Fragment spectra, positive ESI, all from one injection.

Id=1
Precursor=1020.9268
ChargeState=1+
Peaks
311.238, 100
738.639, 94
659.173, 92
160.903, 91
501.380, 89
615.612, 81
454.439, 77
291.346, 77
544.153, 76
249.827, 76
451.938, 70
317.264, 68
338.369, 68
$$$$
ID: Ion formula probably C67H122NO5+. RT = 4410 s

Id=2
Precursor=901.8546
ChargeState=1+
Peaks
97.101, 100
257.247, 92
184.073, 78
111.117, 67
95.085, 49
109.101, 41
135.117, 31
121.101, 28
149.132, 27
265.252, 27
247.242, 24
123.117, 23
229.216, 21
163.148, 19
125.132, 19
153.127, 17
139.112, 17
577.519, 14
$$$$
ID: Fragments with one fitting formula: 163.148 C12H19+, 153.127 C10H17O+, 149.132 C11H17+, 139.112 C9H15O+, 135.117 C10H15+, 125.132 C9H17+, 123.117 C9H15+, 121.101 C9H13+, 111.117 C8H15+, 109.101 C8H13+, 97.101 C7H13+, 95.085 C7H11+. RT = 4413 s

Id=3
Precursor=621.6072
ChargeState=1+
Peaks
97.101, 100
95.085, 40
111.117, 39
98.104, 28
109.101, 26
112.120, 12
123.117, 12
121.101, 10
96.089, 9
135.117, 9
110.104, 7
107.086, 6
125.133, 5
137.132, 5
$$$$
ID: Formula candidates: C43H77N2+ (69% of fragment height). Fragments with one fitting formula: 135.117 C10H15+, 125.133 C9H17+, 123.117 C9H15+, 121.101 C9H13+, 111.117 C8H15+, 109.101 C8H13+, 107.086 C8H11+, 97.101 C7H13+, 95.085 C7H11+. RT = 4415 s

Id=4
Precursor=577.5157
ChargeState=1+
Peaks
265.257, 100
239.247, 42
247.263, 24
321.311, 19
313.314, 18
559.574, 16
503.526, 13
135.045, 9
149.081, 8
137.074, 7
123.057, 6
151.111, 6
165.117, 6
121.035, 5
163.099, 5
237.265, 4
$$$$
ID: Ion formula probably C37H69O4+. This scan alone may not settle the call. Some main peaks are unassigned, so the spectrum may be mixed. RT = 4420 s

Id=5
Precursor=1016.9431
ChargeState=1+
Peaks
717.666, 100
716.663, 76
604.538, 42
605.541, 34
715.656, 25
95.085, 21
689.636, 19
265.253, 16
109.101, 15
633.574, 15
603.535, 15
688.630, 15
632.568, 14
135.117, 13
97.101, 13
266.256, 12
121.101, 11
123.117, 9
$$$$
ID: Ion formula probably C65H124NO6+. What was isolated is the M+2 isotope of that ion. RT = 4421 s

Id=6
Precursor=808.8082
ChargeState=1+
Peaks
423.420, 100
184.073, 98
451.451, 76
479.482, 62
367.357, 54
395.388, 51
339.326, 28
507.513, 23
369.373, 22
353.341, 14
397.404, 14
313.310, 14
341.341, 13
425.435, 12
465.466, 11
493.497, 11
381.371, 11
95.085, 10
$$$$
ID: Fragments with one fitting formula: 95.085 C7H11+. RT = 4423 s

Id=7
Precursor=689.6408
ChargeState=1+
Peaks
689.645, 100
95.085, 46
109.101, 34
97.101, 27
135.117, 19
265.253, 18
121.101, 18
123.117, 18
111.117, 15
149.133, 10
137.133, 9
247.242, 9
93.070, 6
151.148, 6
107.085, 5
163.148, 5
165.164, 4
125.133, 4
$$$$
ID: Ion formula probably C45H85O4+. RT = 4424 s.
Assigned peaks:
- 93.070: C7H9+
- 95.085: C7H11+
- 97.101: C7H13+
- 107.085: C8H11+
- 109.101: C8H13+
- 111.117: C8H15+
- 121.101: C9H13+
- 123.117: C9H15+
- 125.133: C9H17+
- 135.117: C10H15+
- 137.133: C10H17+
- 149.133: C11H17+
- 151.148: C11H19+
- 163.148: C12H19+
- 165.164: C12H21+
- 247.242: C18H31+
- 265.253: C18H33O+
- 689.645: C45H85O4+ precursor

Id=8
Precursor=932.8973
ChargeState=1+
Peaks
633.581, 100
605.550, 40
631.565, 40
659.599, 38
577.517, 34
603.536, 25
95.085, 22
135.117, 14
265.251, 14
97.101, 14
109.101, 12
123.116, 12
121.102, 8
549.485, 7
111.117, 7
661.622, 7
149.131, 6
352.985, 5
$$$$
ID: Ion formula probably C60H118NO5+. RT = 4428 s.
Assigned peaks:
- 95.085: C7H11+
- 97.101: C7H13+
- 109.101: C8H13+
- 111.117: C8H15+
- 121.102: C9H13+
- 123.116: C9H15+
- 135.117: C10H15+
- 549.485: C35H65O4+
- 577.517: C37H69O4+
- 605.550: C39H73O4+
- 633.581: C41H77O4+

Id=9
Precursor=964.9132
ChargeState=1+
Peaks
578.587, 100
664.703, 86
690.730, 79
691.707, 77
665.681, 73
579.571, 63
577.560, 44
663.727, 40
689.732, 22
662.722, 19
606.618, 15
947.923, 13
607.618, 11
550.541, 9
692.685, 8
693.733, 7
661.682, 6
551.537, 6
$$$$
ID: Ion formula C61H120NO6+; adduct and structure open. What was isolated is the M+2 isotope of that ion. RT = 4429 s

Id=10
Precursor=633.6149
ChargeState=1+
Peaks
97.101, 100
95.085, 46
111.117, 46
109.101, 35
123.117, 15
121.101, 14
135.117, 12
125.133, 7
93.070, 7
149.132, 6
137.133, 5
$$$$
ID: Formula candidates: C42H81O3+ (92% of fragment height). The first would be C42H80O3 as [M+H]+. If C42H81O3+: fragment formulas: 149.132 C11H17+, 137.133 C10H17+, 135.117 C10H15+, 125.133 C9H17+, 123.117 C9H15+, 121.101 C9H13+, 111.117 C8H15+, 109.101 C8H13+, 97.101 C7H13+, 95.085 C7H11+, 93.070 C7H9+. RT = 4431 s

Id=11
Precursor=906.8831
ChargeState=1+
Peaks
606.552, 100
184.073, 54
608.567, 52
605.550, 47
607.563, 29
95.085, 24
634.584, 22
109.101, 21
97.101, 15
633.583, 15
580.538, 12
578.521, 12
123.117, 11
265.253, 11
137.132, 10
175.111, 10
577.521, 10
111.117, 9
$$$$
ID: Fragments with one fitting formula: 137.132 C10H17+, 123.117 C9H15+, 111.117 C8H15+, 109.101 C8H13+, 97.101 C7H13+, 95.085 C7H11+. RT = 4434 s

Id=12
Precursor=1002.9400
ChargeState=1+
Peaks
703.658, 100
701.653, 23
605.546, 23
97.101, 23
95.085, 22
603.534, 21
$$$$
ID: Ion formula C64H124NO6+; adduct and structure open. Likely class: Glycerolipids. This scan alone may not settle the call. (p = 0.94). RT = 4436 s.
Assigned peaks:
- 95.085: C7H11+
- 97.101: C7H13+
- 603.534: C39H71O4+
- 703.658: C46H87O4+

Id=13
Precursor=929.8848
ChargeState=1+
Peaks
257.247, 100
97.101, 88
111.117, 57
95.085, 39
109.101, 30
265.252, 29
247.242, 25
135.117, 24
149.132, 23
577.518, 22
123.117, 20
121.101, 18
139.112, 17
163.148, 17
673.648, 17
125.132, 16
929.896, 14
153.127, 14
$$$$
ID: Ion C61H117O5+, likely [M+H]+ of C61H116O5; structure open. (p = 0.81). RT = 4445 s.
Assigned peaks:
- 95.085: C7H11+
- 97.101: C7H13+
- 109.101: C8H13+
- 111.117: C8H15+
- 121.101: C9H13+
- 123.117: C9H15+
- 125.132: C9H17+
- 135.117: C10H15+
- 139.112: C9H15O+
- 149.132: C11H17+
- 153.127: C10H17O+
- 163.148: C12H19+
- 247.242: C18H31+
- 257.247: C16H33O2+
- 265.252: C18H33O+
- 577.518: C37H69O4+
- 673.648: C45H85O3+
- 929.896: C61H117O5+ precursor

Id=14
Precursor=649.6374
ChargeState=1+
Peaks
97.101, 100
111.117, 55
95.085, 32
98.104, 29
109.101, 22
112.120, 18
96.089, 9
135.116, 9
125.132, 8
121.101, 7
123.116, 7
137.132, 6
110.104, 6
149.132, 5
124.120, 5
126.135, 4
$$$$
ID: Formula candidates: C45H81N2+ (65% of fragment height). Fragments with one fitting formula: 137.132 C10H17+, 135.116 C10H15+, 125.132 C9H17+, 123.116 C9H15+, 121.101 C9H13+, 111.117 C8H15+, 109.101 C8H13+, 97.101 C7H13+, 95.085 C7H11+. RT = 4447 s

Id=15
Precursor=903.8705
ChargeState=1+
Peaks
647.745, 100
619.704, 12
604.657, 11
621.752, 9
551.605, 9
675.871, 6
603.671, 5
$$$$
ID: Ion formula probably C59H115O5+. RT = 4452 s.
Assigned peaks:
- 647.745: C46H95+

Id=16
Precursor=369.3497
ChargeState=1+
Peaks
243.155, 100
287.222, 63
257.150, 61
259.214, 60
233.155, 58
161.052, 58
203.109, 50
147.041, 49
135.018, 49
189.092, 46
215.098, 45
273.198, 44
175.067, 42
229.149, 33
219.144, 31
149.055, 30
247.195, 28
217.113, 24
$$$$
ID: Ion formula C27H45+; adduct and structure open. This scan alone may not settle the call. Some main peaks are unassigned, so the spectrum may be mixed. RT = 4456 s

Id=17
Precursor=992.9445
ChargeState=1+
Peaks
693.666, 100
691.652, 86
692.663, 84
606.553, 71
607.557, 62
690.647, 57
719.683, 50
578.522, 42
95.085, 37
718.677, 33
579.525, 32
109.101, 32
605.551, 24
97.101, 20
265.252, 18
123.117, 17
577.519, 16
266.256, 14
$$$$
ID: Ion formula probably C63H124NO6+. What was isolated is the M+2 isotope of that ion. RT = 4456 s

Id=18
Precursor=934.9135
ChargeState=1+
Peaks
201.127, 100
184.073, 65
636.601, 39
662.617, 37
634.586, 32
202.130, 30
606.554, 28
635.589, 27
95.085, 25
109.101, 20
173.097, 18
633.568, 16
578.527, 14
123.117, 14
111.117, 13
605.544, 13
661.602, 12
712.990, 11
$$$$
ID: Fragments with one fitting formula: 123.117 C9H15+, 111.117 C8H15+, 109.101 C8H13+, 95.085 C7H11+. RT = 4461 s

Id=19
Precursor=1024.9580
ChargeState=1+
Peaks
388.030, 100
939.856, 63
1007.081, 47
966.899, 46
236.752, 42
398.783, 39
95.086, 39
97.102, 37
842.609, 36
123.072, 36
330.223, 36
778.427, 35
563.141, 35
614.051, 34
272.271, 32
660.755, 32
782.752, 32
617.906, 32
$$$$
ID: Ion C67H126NO5+, likely [M+H]+ of C67H125NO5; structure open. RT = 4468 s

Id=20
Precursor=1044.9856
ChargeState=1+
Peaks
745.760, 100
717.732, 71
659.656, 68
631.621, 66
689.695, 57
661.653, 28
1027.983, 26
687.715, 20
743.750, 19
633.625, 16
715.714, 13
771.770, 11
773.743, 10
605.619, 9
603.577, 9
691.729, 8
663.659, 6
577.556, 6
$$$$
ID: Ion formula probably C67H130NO6+. RT = 4488 s

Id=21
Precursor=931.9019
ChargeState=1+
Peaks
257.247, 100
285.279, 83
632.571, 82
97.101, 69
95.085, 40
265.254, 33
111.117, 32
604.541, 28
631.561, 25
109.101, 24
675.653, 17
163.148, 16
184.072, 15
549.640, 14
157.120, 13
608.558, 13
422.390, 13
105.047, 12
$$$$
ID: Ion C61H119O5+, likely [M+H]+ of C61H118O5; structure open. This scan alone may not settle the call. (p = 0.71). RT = 4488 s.
Assigned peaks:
- 95.085: C7H11+
- 97.101: C7H13+
- 109.101: C8H13+
- 111.117: C8H15+
- 163.148: C12H19+
- 184.072: C9H12O4+•
- 257.247: C16H33O2+
- 285.279: C18H37O2+
- 422.390: C31H50+•
- 604.541: C39H72O4+•
- 632.571: C41H76O4+•

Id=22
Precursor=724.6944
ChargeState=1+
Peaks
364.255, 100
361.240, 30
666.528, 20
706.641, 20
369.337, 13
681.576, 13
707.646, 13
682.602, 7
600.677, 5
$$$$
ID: Ion formula probably C49H90NO2+. This scan alone may not settle the call. Some main peaks are unassigned, so the spectrum may be mixed. RT = 4495 s

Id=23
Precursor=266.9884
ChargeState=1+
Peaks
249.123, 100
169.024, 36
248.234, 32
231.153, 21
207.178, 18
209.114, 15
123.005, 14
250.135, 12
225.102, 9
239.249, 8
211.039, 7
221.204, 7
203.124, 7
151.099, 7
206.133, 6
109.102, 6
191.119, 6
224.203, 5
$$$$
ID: Reads as inorganic or metal-containing ion. This scan alone may not settle the call. (p = 0.78). RT = 4499 s

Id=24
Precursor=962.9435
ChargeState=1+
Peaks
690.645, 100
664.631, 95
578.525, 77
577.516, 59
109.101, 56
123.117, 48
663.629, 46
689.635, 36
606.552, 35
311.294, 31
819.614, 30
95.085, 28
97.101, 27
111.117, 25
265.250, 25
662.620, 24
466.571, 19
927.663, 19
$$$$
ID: Ion formula probably C62H124NO5+. This scan alone may not settle the call. RT = 4502 s

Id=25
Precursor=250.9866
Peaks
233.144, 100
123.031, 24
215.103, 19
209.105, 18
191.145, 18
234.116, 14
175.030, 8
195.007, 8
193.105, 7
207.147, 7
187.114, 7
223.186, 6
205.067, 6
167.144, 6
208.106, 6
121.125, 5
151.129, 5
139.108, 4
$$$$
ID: Reads as inorganic or metal-containing ion. This scan alone may not settle the call. (p = 0.78). RT = 4506 s

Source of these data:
Organism or sample type: Homo sapiens
MS platform: LTQ Orbitrap Velos
Run details: treatment: MERS-CoV delta35 mutant infection; material: Calu-3 2B4 cells; method: lipidomics, positive mode; time: 7 hours
Study: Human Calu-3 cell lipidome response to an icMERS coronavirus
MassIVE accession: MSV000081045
